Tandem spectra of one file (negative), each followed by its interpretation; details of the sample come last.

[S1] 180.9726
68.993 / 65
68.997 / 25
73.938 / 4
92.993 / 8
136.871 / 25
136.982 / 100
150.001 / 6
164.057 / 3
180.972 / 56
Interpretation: Likely inorganic or metal-containing ion. Elutes at 4.0 min. Collision energy 21.5.

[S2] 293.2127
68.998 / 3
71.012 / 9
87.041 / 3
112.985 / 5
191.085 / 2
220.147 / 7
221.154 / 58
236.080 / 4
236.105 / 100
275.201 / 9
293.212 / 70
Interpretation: Tentative composition C18H29O3-. The call may need more than this one scan. The spectrum may be mixed. Elutes at 4.0 min. Collision energy 21.5.

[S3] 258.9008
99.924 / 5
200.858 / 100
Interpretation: Likely inorganic or metal-containing ion. This scan alone may not settle the call. Elutes at 4.0 min. Collision energy 21.5.

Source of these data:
Species: Solanum lycopersicum
MS platform: Thermo Q Exactive Plus Orbitrap
Method: C30 reversed phase, negative mode
Material: roots
Strain: Moneymaker
Treatment: control (no waterlogging)
Extract: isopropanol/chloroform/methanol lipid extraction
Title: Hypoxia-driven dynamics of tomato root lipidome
